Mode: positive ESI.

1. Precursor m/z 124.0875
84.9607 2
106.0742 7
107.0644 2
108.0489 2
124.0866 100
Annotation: Likely formula C6H9N3 ([M+H]+, ion C6H10N3+). It comes off at 346 s.

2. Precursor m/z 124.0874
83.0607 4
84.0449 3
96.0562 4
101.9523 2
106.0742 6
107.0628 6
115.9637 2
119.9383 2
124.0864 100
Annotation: The ion is C6H10N3+. This scan alone may not settle the call. It comes off at 348 s.

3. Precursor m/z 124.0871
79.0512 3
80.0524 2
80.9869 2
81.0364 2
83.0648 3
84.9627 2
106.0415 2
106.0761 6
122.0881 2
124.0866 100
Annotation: The ion is C6H10N3+. This scan alone may not settle the call. It comes off at 350 s.

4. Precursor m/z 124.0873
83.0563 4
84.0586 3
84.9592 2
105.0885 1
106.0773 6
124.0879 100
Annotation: Likely formula C6H9N3 ([M+H]+, ion C6H10N3+). It comes off at 350 s.

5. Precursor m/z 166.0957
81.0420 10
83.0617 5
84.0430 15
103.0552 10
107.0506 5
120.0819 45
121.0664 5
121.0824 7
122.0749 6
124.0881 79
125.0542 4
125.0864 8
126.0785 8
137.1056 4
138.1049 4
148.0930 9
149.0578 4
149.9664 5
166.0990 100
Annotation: Unassigned. It comes off at 360 s.

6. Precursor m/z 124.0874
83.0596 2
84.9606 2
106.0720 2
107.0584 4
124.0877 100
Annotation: The ion is C6H10N3+. It comes off at 372 s.

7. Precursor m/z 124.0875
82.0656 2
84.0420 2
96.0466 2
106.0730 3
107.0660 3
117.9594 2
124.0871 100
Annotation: Best ion formula, uncertain: C6H10N3+. It comes off at 373 s.

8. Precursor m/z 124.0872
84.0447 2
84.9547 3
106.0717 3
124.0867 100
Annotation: Likely formula C6H9N3 ([M+H]+, ion C6H10N3+). It comes off at 380 s.

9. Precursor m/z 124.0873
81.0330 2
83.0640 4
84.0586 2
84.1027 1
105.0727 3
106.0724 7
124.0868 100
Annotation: Best ion formula, uncertain: C6H10N3+. This scan alone may not settle the call. It comes off at 385 s.

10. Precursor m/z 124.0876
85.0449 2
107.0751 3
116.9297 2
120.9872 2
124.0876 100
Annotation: Best ion formula, uncertain: C6H10N3+. It comes off at 385 s.

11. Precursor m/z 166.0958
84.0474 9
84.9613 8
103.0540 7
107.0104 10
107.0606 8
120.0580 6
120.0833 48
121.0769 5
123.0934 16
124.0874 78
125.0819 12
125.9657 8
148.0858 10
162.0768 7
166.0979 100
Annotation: Neutral losses: H2O to 148.0858. Small ions: 125.0819 C5H9N4+, 107.0606 C6H7N2+. It comes off at 392 s.

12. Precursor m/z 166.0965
83.0604 5 C4H7N2+ loss of C4H5NO
84.0381 5
91.0542 6 C7H7+ loss of CH5N3O
107.0490 5 C7H7O+ loss of CH5N3
120.0806 38
124.0615 5
124.0864 49 C6H10N3+ loss of C2H2O
125.0832 15
131.0489 9
137.0575 6 C6H7N3O+•
143.9961 5
148.0910 3
166.0982 100 C8H12N3O+ precursor
Annotation: Likely formula C8H11N3O ([M+H]+, ion C8H12N3O+). Estimated probability 0.82. It comes off at 393 s.

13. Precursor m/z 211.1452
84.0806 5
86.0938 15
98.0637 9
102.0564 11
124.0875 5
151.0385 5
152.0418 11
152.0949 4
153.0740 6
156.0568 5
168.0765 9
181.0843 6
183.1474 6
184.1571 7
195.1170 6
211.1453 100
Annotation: Best ion formula, uncertain: C11H19N2O2+. It comes off at 395 s.

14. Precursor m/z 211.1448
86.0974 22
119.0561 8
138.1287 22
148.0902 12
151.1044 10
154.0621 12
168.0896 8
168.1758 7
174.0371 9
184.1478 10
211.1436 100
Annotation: Likely formula C11H18N2O2 ([M+H]+, ion C11H19N2O2+). It comes off at 396 s.

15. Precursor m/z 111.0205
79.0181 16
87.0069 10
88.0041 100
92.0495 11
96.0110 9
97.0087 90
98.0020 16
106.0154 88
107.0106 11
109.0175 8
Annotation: Not annotated. It comes off at 398 s.

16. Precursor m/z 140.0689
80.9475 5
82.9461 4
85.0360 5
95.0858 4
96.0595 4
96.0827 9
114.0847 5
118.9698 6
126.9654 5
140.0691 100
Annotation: Best ion formula, uncertain: C5H11NNaO2+. This ion alone may not settle the call. It comes off at 409 s.

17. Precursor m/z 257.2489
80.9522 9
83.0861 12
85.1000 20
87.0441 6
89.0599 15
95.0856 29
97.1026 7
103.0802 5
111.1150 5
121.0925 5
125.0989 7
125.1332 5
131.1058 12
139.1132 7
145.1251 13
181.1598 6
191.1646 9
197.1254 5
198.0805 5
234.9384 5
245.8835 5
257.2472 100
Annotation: The ion is C16H33O2+. Possibly formed in the source. It comes off at 416 s.

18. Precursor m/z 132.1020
86.0970 100 C5H12N+ loss of CH2O2
87.0966 11
97.0096 7
103.0398 4
124.0917 6
126.9231 4
132.1009 25 C6H14NO2+ precursor
Annotation: Likely formula C6H13NO2 ([M+H]+, ion C6H14NO2+). Class: Carboxylic acids and derivatives. This scan alone may not settle the call. Estimated probability 0.93. It comes off at 418 s.
Possible structures for C6H13NO2 [M+H]+ (probability): Leucine, CC(C)CC(N)C(=O)O: 0.47 | Isoleucine, CCC(C)C(N)C(=O)O: 0.06 | not listed: 0.47

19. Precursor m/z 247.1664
124.0865 100 C6H10N3+ loss of C6H9N3
135.9715 15
148.0904 9
159.0717 8
165.1145 9 C8H13N4+ loss of C4H6N2
202.8696 7
206.1122 12
206.1416 15
216.1115 6
242.0489 12
Annotation: The ion is C12H19N6+. This scan alone may not settle the call. Estimated probability 0.97. It comes off at 422 s.

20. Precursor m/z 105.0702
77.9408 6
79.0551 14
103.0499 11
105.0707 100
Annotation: The ion is C8H9+. It comes off at 422 s.

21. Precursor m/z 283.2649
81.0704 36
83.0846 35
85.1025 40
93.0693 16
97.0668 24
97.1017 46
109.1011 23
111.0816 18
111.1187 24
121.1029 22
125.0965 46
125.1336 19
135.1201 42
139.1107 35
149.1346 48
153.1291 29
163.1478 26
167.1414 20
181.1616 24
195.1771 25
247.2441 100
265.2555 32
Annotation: The ion is C18H35O2+. This scan alone may not settle the call. It comes off at 426 s.

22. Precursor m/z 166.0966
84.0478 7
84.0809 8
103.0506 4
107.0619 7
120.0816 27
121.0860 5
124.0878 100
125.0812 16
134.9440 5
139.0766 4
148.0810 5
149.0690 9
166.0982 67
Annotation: Small ions: 120.0816 C8H10N+, 84.0809 C5H10N+. Possible markers: 120.0816 (phenylalanine immonium). It comes off at 426 s.

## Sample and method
Species: Escherichia coli
Instrument: maXis 4G
Preparation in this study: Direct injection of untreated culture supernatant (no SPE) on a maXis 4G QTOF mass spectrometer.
Sample: method: direct injection, maXis 4G; material: culture supernatant; extract: untreated, no SPE; setting: American Gut bloom isolates
Data set: AMG Bloom Attack untreated supernatant
